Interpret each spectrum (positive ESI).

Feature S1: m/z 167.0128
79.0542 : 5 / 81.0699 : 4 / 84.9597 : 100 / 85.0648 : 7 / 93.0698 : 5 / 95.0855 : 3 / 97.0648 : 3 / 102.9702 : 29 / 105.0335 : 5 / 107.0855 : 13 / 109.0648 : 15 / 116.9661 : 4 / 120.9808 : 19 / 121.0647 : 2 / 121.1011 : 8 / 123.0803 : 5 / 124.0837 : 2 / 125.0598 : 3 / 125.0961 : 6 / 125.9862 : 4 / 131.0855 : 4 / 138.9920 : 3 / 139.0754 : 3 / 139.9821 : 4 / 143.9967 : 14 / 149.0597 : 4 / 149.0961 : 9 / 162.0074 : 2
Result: Likely inorganic or metal-containing ion. RT 68 s.

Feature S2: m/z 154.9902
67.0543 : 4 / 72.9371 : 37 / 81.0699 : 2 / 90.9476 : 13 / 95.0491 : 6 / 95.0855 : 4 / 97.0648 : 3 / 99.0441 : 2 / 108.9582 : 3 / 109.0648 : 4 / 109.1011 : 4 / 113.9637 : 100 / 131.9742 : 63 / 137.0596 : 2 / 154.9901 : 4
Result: Likely inorganic or metal-containing ion. RT 68 s.

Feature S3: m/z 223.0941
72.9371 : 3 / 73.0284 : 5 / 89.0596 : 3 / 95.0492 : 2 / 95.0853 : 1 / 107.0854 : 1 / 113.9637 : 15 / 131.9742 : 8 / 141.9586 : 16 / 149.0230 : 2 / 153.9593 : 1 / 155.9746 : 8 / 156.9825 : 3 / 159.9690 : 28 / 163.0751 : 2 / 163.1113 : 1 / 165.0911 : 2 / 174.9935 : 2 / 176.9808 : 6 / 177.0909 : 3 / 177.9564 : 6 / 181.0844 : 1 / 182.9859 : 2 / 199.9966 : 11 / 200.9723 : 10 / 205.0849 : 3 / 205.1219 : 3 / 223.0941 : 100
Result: Tentative composition C10H16NaO4+. This ion alone may not settle the call. RT 70 s.

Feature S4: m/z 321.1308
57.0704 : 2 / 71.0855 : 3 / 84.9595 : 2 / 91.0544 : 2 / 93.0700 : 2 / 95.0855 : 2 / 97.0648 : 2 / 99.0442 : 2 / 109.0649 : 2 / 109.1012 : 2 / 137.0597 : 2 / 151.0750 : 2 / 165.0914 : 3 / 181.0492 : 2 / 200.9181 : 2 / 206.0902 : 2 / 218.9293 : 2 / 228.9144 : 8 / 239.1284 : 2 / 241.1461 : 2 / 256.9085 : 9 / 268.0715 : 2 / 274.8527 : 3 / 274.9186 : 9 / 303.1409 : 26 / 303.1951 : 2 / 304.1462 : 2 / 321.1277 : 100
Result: By mass alone: 165.0914 C10H13O2+, 109.1012 C8H13+, 109.0649 C7H9O+, 99.0442 C5H7O2+, 97.0648 C6H9O+, 95.0855 C7H11+, 93.0700 C7H9+, 91.0544 C7H7+, 71.0855 C5H11+, 57.0704 C4H9+. RT 63 s.

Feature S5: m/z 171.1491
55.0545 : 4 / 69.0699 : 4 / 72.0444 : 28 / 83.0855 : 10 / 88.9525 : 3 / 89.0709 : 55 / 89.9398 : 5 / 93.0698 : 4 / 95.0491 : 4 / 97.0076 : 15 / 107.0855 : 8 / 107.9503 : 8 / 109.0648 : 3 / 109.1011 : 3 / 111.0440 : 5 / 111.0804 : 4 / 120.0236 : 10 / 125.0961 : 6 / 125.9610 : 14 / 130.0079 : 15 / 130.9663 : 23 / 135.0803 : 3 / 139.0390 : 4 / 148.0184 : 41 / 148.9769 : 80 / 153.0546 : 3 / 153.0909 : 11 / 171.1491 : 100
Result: Tentative composition C9H19N2O+. A better scan would help confirm this. Some main peaks are unassigned, so the spectrum may be mixed. RT 65 s.

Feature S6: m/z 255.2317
55.0546 : 27 <C4H7+> / 57.0702 : 75 <C4H9+> / 69.0699 : 57 <C5H9+> / 71.0492 : 24 <C4H7O+> / 71.0855 : 55 <C5H11+> / 81.0698 : 72 <C6H9+> / 83.0855 : 63 <C6H11+> / 85.1011 : 30 <C6H13+> / 93.0701 : 30 <C7H9+> / 95.0854 : 51 <C7H11+> / 97.0649 : 36 <C6H9O+> / 97.1011 : 45 <C7H13+> / 99.0440 : 31 <C5H7O2+> / 107.0854 : 39 <C8H11+> / 109.1011 : 44 <C8H13+> / 111.0801 : 29 <C7H11O+> / 121.1011 : 36 <C9H13+> / 123.1166 : 26 <C9H15+> / 135.1168 : 52 <C10H15+> / 149.1324 : 40 / 185.0807 : 46 / 195.1378 : 25 / 202.0495 : 41 / 211.0543 : 100 / 213.9226 : 34 / 219.2109 : 57 <C16H27+ (2 H2O lost)> / 237.1099 : 45 / 237.2206 : 37 <C16H29O+ (H2O lost)>
Result: Composition C16H31O2+; not identified further. Class: Fatty Acyls. RT 72 s.

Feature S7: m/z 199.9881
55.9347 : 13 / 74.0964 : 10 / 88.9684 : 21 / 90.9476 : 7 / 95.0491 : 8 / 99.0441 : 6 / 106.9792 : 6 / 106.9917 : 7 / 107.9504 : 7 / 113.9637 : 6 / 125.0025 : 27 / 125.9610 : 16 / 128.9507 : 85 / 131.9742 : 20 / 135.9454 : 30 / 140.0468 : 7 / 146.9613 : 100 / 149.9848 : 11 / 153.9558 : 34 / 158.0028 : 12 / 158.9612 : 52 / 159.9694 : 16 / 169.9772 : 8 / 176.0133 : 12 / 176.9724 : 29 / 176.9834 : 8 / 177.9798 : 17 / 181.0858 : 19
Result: Likely inorganic or metal-containing ion. RT 67 s.

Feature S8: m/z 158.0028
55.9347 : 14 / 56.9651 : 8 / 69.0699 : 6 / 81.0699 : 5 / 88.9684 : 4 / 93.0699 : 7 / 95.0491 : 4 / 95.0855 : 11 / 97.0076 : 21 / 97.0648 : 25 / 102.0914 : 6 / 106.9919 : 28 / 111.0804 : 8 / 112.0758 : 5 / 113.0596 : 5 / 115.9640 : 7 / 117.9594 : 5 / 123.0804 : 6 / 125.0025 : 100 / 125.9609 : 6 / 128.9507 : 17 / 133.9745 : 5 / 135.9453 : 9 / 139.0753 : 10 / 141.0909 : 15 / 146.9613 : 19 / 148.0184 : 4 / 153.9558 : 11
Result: No annotation. RT 70 s.

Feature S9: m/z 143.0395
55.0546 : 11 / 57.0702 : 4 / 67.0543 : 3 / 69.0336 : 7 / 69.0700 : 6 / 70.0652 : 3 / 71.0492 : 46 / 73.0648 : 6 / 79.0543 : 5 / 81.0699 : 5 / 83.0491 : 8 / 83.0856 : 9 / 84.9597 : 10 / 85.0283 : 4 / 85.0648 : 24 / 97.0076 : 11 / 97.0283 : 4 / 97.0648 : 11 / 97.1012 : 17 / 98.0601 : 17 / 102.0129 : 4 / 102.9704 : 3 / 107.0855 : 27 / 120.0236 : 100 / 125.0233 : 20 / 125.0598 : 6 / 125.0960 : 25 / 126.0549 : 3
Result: By mass alone: 98.0601 C5H8NO+, 97.0648 C6H9O+, 83.0491 C5H7O+, 71.0492 C4H7O+, 69.0700 C5H9+, 69.0336 C4H5O+. RT 68 s.

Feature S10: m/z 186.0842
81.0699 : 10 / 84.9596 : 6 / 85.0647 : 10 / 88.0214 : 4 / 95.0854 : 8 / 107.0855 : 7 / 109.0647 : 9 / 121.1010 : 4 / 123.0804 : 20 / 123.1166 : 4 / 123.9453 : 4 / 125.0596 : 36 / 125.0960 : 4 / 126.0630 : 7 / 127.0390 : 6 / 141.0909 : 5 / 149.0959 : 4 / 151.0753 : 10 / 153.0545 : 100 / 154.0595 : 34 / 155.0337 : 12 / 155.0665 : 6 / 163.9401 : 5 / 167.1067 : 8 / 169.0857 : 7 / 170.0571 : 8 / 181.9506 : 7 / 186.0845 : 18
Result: Ion C9H13O4+, likely [M+H]+ of C9H12O4; structure open. What was isolated is the M+1 isotope of that ion. RT 71 s.

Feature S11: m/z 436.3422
57.0702 : 12 <C4H9+> / 71.0856 : 17 <C5H11+> / 89.0596 : 4 / 139.0394 : 3 / 149.0233 : 100 <C8H5O3+> / 150.0264 : 4 / 155.0715 : 2 / 167.0337 : 20 <C8H7O4+> / 303.0833 : 2
Result: Ion C26H46NO4+, likely [M+NH4]+ of C26H42O4; structure open. Class: Benzene and substituted derivatives. RT 62 s.
Possible structures for C26H42O4 [M+NH4]+ (probability): Dinonyl phthalate, CCCCCCCCCOC(=O)c1ccccc1C(=O)OCCCCCCCCC: 11%; Octyl decyl phthalate, CCCCCCCCCCOC(=O)c1ccccc1C(=O)OCCCCCCCC: 5%; 1-O-heptyl 2-O-undecyl benzene-1,2-dicarboxylate, CCCCCCCCCCCOC(=O)c1ccccc1C(=O)OCCCCCCC: 4%; bis(2-ethylheptyl) benzene-1,2-dicarboxylate, CCCCCC(CC)COC(=O)c1ccccc1C(=O)OCC(CC)CCCCC: 3%; not listed: 77%

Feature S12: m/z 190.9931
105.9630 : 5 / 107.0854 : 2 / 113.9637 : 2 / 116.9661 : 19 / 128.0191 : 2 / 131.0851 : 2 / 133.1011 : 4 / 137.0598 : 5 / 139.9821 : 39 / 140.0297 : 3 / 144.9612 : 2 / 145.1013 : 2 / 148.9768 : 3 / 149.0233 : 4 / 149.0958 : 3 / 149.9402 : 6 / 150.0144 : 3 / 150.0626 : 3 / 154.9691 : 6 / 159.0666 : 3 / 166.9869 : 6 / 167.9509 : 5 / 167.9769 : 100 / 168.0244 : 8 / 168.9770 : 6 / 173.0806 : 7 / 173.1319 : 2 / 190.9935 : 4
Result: Likely inorganic or metal-containing ion. RT 65 s.

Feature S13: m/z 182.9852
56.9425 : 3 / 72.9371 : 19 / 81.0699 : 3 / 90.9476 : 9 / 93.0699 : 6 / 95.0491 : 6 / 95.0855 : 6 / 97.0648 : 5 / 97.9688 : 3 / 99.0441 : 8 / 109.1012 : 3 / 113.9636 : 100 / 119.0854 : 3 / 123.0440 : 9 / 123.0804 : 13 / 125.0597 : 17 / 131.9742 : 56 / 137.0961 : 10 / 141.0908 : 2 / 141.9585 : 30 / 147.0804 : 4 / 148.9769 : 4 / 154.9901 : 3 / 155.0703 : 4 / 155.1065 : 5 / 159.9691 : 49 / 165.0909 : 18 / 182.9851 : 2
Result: Likely iron adduct ion: FeC5H7N2O2+. A better scan would help confirm this. RT 68 s.

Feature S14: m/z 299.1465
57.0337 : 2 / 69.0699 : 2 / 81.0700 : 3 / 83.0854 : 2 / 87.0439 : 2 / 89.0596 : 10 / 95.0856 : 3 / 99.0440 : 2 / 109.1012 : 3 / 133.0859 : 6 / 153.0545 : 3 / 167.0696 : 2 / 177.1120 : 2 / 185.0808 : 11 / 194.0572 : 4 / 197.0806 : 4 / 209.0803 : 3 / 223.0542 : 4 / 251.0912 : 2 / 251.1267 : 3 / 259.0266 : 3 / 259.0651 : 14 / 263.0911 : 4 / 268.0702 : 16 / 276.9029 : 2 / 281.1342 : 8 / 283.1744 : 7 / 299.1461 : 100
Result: Tentative composition C13H24NaO6+. RT 66 s.

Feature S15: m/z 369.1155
57.0701 : 3 <C4H9+> / 81.0699 : 5 <C6H9+> / 87.0444 : 3 <C4H7O2+> / 95.0855 : 4 <C7H11+> / 99.0431 : 3 <C5H7O2+> / 107.0851 : 2 <C8H11+> / 109.1012 : 5 <C8H13+> / 121.1005 : 2 <C9H13+> / 123.0442 : 3 <C7H7O2+> / 137.0595 : 5 <C8H9O2+> / 140.0681 : 4 / 147.1170 : 4 <C11H15+> / 161.1329 : 3 <C12H17+> / 167.0701 : 9 <C9H11O3+> / 181.0493 : 3 <C9H9O4+> / 185.0808 : 8 <C9H13O4+> / 299.3605 : 2 / 351.1788 : 2 / 369.1139 : 100 <precursor>
Result: Tentative composition C15H22NaO9+. A better scan would help confirm this. RT 69 s.
Possible structures for C15H22O9 [M+Na]+ (probability): aucubin, OCC1=CC(O)C2C=COC(OC3OC(CO)C(O)C(O)C3O)C12: 25%; not listed: 75%

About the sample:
Source given for the study: built environment
MS platform: Q Exactive
Method: C18 positive ESI Q Exactive Plus
Setting: office building
Material: plastic surface swab
Surface location: elevator_DoorClose
Extract: 50% ethanol
Title: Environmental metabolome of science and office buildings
